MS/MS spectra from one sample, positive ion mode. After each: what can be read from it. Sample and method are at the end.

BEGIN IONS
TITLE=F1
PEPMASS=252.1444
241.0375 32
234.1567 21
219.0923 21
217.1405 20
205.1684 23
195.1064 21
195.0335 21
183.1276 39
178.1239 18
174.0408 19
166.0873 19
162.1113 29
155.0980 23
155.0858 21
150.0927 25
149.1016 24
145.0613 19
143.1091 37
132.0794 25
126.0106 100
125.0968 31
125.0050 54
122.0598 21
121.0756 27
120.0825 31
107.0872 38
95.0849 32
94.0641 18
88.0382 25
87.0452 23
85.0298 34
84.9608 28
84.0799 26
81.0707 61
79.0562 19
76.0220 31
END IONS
Small ions: 150.0927 C9H12NO+, 87.0452 C4H7O2+, 81.0707 C6H9+. No confident formula. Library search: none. Eluted at 170 s.

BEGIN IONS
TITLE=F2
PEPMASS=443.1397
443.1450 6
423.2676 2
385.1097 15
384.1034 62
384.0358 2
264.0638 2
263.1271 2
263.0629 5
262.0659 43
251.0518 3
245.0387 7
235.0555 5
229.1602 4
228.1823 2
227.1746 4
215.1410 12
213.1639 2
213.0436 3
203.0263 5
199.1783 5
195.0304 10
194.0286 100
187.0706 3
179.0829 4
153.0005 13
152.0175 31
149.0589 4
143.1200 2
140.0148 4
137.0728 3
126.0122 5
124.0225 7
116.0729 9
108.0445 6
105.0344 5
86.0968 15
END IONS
Small ions: 86.0968 C5H12N+. Commonly read as 86.0968 (leucine or isoleucine immonium), though other structures fit. Candidate ion formulas, none certain: C21H23N4O5S+ 0.21. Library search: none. Eluted at 171 s.

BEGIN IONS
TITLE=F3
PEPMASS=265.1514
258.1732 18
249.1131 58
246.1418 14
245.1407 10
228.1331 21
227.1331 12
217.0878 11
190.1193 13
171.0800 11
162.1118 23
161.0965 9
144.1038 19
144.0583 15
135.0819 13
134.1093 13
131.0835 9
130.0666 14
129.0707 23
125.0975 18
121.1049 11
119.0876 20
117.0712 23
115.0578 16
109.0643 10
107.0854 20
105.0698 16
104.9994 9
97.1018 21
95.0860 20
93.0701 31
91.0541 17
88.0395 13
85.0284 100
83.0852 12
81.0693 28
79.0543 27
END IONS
Losses from the precursor: C2H5NO2 to 190.1193. Small ions: 130.0666 C9H8N+, 107.0854 C8H11+, 97.1018 C7H13+, 95.0860 C7H11+, 93.0701 C7H9+, 88.0395 C3H6NO2+, 85.0284 C4H5O2+, 83.0852 C6H11+, 79.0543 C6H7+. No confident formula. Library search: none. Eluted at 175 s.

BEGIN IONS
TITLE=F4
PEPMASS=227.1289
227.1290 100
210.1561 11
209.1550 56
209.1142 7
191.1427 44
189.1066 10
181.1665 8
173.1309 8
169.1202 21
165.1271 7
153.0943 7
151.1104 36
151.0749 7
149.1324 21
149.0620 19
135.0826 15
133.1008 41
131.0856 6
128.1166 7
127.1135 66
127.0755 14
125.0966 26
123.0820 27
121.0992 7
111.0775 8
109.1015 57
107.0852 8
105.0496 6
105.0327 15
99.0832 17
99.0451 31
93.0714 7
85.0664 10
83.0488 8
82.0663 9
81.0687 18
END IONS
The ion is C12H19O4+. A better scan would help confirm this. Eluted at 176 s.

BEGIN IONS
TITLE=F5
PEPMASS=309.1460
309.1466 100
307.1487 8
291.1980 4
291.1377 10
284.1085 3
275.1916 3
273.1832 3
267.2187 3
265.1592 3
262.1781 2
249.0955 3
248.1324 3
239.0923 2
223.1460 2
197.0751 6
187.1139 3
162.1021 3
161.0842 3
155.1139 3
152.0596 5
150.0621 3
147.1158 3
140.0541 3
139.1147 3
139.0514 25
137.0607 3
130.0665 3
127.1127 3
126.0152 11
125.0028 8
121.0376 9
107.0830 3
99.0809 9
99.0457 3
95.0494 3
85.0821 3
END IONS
Ion formula probably C15H21N2O5+. Eluted at 176 s.

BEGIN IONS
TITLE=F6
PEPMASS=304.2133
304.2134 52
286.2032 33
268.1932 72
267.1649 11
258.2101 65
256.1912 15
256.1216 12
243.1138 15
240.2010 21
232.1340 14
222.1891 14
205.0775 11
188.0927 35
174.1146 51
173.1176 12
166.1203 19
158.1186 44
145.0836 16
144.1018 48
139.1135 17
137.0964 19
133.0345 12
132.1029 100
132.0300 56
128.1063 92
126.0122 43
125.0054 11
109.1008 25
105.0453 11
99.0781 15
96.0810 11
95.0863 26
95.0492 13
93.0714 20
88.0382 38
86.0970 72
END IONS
Ion formula probably C15H30NO5+. Eluted at 177 s.
Assigned peaks: 304.2134 C15H30NO5+ (precursor) | 286.2032 C15H28NO4+ loss of H2O | 268.1932 C15H26NO3+ loss of 2 H2O | 256.1912 C14H26NO3+ loss of CH4O2 | 188.0927 C8H14NO4+ | 173.1176 C9H17O3+ | 158.1186 C8H16NO2+ | 144.1018 C7H14NO2+ | 137.0964 C9H13O+ | 132.1029 C6H14NO2+ | 132.0300 C4H6NO4+ | 109.1008 C8H13+ | 96.0810 C6H10N+ | 95.0863 C7H11+ | 95.0492 C6H7O+ | 86.0970 C5H12N+
Possible structures for C15H29NO5 [M+H]+ (probability): CC(C)CC(NC(=O)CC(O)CCCCCCO)C(=O)O (in silico) (0.08) | CC(C)CC(NC(=O)CC(O)CCCCC(C)O)C(=O)O (in silico) (0.04) | none of these (0.88)

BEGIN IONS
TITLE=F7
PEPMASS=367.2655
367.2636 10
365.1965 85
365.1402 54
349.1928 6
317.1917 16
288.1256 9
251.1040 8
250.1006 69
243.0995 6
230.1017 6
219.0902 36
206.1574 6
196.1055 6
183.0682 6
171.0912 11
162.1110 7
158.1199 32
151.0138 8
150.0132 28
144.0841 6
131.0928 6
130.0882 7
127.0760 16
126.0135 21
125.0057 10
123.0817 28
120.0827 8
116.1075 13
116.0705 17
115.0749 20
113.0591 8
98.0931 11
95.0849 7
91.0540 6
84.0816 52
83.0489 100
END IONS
Small ions: 123.0817 C8H11O+, 116.0705 C5H10NO2+, 91.0540 C7H7+, 84.0816 C5H10N+. Commonly read as 84.0816 (lysine or pipecolate immonium), though other structures fit. No confident formula. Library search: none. Eluted at 182 s.

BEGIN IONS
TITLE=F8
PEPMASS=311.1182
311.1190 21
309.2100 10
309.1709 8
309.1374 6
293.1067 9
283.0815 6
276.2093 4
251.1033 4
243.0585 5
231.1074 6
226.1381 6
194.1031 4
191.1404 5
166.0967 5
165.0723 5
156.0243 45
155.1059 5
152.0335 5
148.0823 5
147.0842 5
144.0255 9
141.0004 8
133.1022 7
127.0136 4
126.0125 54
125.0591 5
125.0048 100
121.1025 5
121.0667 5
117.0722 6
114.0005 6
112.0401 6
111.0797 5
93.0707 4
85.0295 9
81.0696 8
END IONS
Small ions: 133.1022 C10H13+, 121.1025 C9H13+, 112.0401 C5H6NO2+, 85.0295 C4H5O2+, 81.0696 C6H9+. Candidate ion formulas, none certain: C13H19N4O3S+ 0.20. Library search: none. Eluted at 183 s.

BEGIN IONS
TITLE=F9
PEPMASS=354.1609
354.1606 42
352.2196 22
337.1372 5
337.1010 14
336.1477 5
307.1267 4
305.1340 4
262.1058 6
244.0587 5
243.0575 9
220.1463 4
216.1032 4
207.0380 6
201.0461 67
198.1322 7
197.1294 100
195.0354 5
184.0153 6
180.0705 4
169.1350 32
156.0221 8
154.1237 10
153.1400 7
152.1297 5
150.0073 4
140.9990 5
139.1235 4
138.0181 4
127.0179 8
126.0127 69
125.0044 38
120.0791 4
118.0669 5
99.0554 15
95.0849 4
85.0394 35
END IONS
Small ions: 169.1350 C9H17N2O+, 154.1237 C9H16NO+, 153.1400 C9H17N2+, 99.0554 C4H7N2O+, 85.0394 C3H5N2O+. Candidate ion formulas, none certain: C15H24N5O3S+ 0.44. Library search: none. Eluted at 184 s.

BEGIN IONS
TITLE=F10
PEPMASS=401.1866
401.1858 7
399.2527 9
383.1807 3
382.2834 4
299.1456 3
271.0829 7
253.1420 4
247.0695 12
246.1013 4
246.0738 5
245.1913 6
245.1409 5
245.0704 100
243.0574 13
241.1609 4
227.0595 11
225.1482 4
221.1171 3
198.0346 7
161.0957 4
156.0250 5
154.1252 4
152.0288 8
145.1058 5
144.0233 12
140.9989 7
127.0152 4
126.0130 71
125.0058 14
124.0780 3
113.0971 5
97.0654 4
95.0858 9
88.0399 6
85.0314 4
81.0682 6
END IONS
Small ions: 113.0971 C7H13O+, 95.0858 C7H11+, 88.0399 C3H6NO2+. No confident formula. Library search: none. Eluted at 189 s.

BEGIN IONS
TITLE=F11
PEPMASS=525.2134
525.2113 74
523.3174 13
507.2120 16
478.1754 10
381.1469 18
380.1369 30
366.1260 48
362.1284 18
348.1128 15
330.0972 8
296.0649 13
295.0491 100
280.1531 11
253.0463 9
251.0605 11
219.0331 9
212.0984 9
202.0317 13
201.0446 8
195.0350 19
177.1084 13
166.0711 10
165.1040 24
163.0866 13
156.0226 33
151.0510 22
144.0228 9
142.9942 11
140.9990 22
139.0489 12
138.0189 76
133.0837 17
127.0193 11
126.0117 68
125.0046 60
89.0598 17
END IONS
Small ions: 89.0598 C4H9O2+. Commonly read as 89.0598 (polyethylene glycol unit), though other structures fit. No confident formula. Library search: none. Eluted at 192 s.

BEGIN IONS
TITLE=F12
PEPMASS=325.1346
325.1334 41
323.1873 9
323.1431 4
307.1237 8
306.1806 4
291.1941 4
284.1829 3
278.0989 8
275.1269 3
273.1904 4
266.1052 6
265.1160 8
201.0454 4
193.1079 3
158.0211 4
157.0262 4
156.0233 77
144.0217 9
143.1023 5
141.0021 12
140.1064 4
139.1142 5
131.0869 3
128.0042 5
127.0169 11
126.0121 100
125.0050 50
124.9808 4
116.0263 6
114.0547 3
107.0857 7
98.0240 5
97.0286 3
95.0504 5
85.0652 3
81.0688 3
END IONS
Small ions: 107.0857 C8H11+, 98.0240 C4H4NO2+. Candidate ion formulas, none certain: C14H21N4O3S+ 0.09. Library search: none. Eluted at 197 s.

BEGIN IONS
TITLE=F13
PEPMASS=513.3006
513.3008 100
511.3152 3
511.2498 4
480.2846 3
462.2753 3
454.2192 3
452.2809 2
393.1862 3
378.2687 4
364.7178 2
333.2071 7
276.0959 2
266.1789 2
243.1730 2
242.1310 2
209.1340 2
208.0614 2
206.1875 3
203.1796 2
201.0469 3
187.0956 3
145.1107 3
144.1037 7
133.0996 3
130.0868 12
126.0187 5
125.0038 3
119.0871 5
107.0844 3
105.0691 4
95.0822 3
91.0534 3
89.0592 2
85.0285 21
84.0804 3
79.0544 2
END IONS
Small ions: 126.0187 C5H4NO3+, 89.0592 C4H9O2+, 85.0285 C4H5O2+, 84.0804 C5H10N+, 79.0544 C6H7+. No confident formula. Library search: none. Eluted at 201 s.

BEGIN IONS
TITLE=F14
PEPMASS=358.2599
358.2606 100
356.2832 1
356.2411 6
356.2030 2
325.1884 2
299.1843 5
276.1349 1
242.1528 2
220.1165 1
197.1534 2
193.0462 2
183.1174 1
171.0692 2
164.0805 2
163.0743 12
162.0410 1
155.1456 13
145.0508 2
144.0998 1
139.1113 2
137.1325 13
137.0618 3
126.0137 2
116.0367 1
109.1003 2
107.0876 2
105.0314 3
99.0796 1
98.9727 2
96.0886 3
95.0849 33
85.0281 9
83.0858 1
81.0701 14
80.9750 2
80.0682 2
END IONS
Ion formula probably C19H36NO5+. A better scan would help confirm this. Eluted at 203 s.

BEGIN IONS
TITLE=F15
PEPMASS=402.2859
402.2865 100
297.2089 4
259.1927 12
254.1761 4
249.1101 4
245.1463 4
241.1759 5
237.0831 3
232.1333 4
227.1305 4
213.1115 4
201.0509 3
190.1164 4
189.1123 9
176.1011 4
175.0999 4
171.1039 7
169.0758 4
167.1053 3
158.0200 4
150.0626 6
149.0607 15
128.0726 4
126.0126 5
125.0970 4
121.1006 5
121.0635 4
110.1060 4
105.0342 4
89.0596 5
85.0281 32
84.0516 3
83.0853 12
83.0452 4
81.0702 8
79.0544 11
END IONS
Small ions: 125.0970 C8H13O+, 89.0596 C4H9O2+, 85.0281 C4H5O2+, 83.0853 C6H11+, 81.0702 C6H9+, 79.0544 C6H7+. Commonly read as 89.0596 (polyethylene glycol unit), though other structures fit. Candidate ion formulas, none certain: C21H40NO6+ 0.47. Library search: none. Eluted at 204 s.

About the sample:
Organism or sample type: Homo sapiens
Acquired on: maXis
Study design: Longitudinal fecal metabolomics of human infant stool samples collected at about months of age. The design is observational, with sample groups such as delivery mode (C-section or vaginal) and recent antibiotic use.
Preparation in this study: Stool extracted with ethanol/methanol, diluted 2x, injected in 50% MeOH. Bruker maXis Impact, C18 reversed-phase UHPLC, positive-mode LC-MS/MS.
This injection: extract: 90% EtOH; treatment: antibiotic use within <1 week; material: stool; clinical group: vaginal birth
Study: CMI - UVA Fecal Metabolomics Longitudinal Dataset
Keywords: CMI, GNPS, Fecal, Metabolomics
MassIVE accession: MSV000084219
